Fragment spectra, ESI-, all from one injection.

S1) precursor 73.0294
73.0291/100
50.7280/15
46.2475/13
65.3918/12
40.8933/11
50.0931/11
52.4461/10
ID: Best ion formula, uncertain: C3H5O2-. This scan alone may not settle the call. The spectrum may be mixed. RT = 363 s Collision energy 35.

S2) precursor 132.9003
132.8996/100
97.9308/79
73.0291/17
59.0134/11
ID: No annotation. RT = 375 s Collision energy 35.

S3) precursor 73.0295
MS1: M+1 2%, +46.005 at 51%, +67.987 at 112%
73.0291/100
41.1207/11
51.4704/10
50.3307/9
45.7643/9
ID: Best ion formula, uncertain: C3H5O2-. This scan alone may not settle the call. RT = 369 s Collision energy 35.

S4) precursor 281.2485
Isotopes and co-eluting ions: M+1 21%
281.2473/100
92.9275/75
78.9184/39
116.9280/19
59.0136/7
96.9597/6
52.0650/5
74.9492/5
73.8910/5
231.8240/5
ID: Ion formula C18H33O2-; adduct and structure open. Much of the strong signal is not assigned to this ion. RT = 373 s Collision energy 35.

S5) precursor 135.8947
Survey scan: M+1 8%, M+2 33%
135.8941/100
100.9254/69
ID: Reads as inorganic or metal-containing ion. (p = 0.80). RT = 372 s Collision energy 35.

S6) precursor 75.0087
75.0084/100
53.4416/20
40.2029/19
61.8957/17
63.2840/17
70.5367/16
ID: Ion formula C2H3O3-; adduct and structure open. This scan alone may not settle the call. RT = 358 s Collision energy 35.

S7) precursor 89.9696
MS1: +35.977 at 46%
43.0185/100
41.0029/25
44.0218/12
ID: No annotation. RT = 362 s Collision energy 35.

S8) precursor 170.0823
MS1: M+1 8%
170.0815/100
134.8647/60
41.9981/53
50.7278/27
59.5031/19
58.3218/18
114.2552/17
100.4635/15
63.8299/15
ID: Ion formula C8H12NO3-; adduct and structure open. This scan alone may not settle the call. RT = 357 s Collision energy 35.

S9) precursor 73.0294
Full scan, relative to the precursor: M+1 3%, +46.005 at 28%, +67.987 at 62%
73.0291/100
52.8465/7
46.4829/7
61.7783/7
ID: Ion formula C3H5O2-; adduct and structure open. This scan alone may not settle the call. RT = 353 s Collision energy 35.

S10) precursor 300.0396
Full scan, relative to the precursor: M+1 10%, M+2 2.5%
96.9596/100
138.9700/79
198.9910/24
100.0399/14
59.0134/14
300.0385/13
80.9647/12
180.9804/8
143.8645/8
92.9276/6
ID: Tentatively N-Acetylglucosamine 6-sulfate, CC(=O)NC1C(O)OC(COS(=O)(=O)O)C(O)C1O (C8H15NO9S, [M-H]-). (p = 0.68). RT = 377 s Collision energy 35.
Annotated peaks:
- 300.0385: C8H14NO9S- precursor
- 198.9910: C4H7O7S-
- 180.9804: C4H5O6S-
- 138.9700: C2H3O5S-
- 100.0399: C4H6NO2-
- 96.9596: HO4S-
- 80.9647: HO3S-
- 59.0134: C2H3O2-
Possible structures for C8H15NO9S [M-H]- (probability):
- N-Acetylglucosamine 6-sulfate, CC(=O)NC1C(O)OC(COS(=O)(=O)O)C(O)C1O 0.68
- N-Acetylgalactosamine 6-sulfate, CC(=O)NC(C=O)C(O)C(O)C(O)COS(=O)(=O)O 0.03
- other 0.29

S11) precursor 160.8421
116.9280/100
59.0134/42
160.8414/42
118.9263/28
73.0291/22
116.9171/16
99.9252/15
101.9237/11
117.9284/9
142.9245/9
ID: No confident match or formula. RT = 366 s Collision energy 35.

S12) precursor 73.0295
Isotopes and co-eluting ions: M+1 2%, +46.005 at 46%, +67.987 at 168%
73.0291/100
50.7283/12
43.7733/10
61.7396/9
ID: Best ion formula, uncertain: C3H5O2-. This scan alone may not settle the call. RT = 373 s Collision energy 35.

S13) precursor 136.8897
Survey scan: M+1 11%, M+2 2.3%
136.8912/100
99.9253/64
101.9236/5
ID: Reads as inorganic or metal-containing ion. (p = 0.80). RT = 371 s Collision energy 35.

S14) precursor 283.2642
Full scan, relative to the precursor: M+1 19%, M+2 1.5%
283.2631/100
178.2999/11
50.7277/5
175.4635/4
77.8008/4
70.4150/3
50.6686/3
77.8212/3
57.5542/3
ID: Best ion formula, uncertain: C18H35O2-. This scan alone may not settle the call. RT = 365 s Collision energy 35.

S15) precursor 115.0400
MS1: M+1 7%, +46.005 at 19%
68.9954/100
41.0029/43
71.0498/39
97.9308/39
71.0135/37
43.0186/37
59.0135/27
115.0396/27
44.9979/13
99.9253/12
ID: Ion formula C5H7O3-; adduct and structure open. RT = 363 s Collision energy 35.

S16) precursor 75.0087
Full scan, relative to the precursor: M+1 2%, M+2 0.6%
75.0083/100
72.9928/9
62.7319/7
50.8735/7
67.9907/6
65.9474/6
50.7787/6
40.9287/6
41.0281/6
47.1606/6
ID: Likely formula C2H4O3 ([M-H]-, ion C2H3O3-). RT = 363 s Collision energy 35.

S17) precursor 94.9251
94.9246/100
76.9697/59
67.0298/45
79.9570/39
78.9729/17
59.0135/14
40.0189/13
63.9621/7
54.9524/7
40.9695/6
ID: Reads as inorganic or metal-containing ion. (p = 0.80). RT = 373 s Collision energy 35.

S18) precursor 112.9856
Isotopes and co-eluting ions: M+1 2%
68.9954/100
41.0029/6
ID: Tentatively Trifluoroacetic acid, O=C(O)C(F)(F)F or a related isomer (C2HF3O2, [M-H]-). (p = 0.52). RT = 368 s Collision energy 35.
Annotated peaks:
- 68.9954: CF3- (CO2 lost)
Possible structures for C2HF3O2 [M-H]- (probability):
- Trifluoroacetic acid, O=C(O)C(F)(F)F 0.49
- other 0.51

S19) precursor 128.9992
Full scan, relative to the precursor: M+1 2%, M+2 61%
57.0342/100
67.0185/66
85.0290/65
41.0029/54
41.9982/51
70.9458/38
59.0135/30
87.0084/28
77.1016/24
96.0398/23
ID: Fragments with one fitting formula: 67.0185 C4H3O-, 57.0342 C3H5O-, 41.0029 C2HO-. RT = 369 s Collision energy 35.

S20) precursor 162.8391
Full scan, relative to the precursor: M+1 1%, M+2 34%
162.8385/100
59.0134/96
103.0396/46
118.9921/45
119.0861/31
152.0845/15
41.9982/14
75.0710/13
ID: No confident match or formula. RT = 355 s Collision energy 35.

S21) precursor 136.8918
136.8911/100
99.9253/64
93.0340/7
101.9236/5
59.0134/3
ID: Reads as inorganic or metal-containing ion. This scan alone may not settle the call. (p = 0.78). RT = 356 s Collision energy 35.

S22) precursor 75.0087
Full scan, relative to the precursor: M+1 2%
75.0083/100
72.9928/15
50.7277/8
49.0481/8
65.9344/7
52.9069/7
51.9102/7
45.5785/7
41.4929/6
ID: Likely formula C2H4O3 ([M-H]-, ion C2H3O3-). RT = 368 s Collision energy 35.

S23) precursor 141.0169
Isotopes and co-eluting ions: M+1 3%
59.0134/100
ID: Best ion formula, uncertain: C4H6NaO4-. Another ion of the same compound would help confirm this. (p = 0.81). RT = 369 s Collision energy 35.
Annotated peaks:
- 59.0134: C2H3O2- (C2H3NaO2 lost)

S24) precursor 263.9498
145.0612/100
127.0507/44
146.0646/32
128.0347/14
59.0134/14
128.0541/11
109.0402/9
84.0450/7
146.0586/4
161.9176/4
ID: Fragments with one fitting formula: 59.0134 C2H3O2-. The spectrum may be mixed. RT = 370 s Collision energy 35.

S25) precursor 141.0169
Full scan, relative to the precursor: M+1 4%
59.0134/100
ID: Best ion formula, uncertain: C4H6NaO4-. Another ion of the same compound would help confirm this. (p = 0.80). RT = 374 s Collision energy 35.
Annotated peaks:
- 59.0134: C2H3O2- (C2H3NaO2 lost)

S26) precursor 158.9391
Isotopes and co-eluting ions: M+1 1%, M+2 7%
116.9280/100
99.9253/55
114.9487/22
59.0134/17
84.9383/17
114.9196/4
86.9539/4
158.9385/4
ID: Reads as inorganic or metal-containing ion. (p = 0.80). RT = 367 s Collision energy 35.

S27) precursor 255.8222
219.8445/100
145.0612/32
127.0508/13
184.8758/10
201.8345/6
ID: Reads as inorganic or metal-containing ion. This scan alone may not settle the call. (p = 0.78) The spectrum may be mixed. RT = 352 s Collision energy 35.

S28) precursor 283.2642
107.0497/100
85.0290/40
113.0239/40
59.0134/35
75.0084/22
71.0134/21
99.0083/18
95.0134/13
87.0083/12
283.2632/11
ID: Likely formula C18H36O2 ([M-H]-, ion C18H35O2-). The spectrum may be mixed. RT = 370 s Collision energy 35.

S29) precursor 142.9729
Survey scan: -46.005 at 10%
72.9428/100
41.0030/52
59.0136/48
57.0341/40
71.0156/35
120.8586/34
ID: Reads as inorganic or metal-containing ion. This scan alone may not settle the call. (p = 0.78). RT = 356 s Collision energy 35.

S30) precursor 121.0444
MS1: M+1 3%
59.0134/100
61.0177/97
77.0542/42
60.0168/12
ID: Precursor loses CO2 to 77.0542. RT = 362 s Collision energy 35.

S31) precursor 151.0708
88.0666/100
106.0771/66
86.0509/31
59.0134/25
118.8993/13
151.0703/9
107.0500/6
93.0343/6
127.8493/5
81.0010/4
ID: Fragments with one fitting formula: 59.0134 C2H3O2-. RT = 363 s Collision energy 35.

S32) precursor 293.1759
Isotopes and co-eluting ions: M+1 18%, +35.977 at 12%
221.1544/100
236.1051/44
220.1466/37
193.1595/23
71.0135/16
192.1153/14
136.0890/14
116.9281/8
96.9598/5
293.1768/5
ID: Likely CC(C)(C)C1=CC(O)(CCC(=O)O)C=C(C(C)(C)C)C1=O or a close isomer (C17H26O4, [M-H]-). (p = 0.83). RT = 375 s Collision energy 35.
Annotated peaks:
- 293.1768: C17H25O4- precursor
- 236.1051: C13H16O4-•
- 221.1544: C14H21O2- (C3H4O2 lost)
- 220.1466: C14H20O2-•
- 193.1595: C13H21O-
- 192.1153: C12H16O2-•
- 136.0890: C9H12O-•
- 71.0135: C3H3O2-
Possible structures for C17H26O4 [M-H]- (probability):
- CC(C)(C)C1=CC(O)(CCC(=O)O)C=C(C(C)(C)C)C1=O 0.48
- other 0.52

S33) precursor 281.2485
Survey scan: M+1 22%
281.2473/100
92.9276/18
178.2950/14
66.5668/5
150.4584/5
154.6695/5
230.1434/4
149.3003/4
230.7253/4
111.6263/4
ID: Ion formula C18H33O2-; adduct and structure open. This scan alone may not settle the call. RT = 366 s Collision energy 35.

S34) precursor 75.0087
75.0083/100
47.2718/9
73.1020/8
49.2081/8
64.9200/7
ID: Best ion formula, uncertain: C2H3O3-. This scan alone may not settle the call. RT = 374 s Collision energy 35.

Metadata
Species: Homo sapiens
Acquired on: Thermo Orbitrap Fusion Lumos Tribrid
Clinical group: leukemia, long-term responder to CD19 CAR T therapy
Time: day 28 after CAR T infusion
Method: HILIC negative
Material: bone marrow serum
Treatment: CD19 CAR T cell therapy
This injection: outcome: Long-term responders
Study: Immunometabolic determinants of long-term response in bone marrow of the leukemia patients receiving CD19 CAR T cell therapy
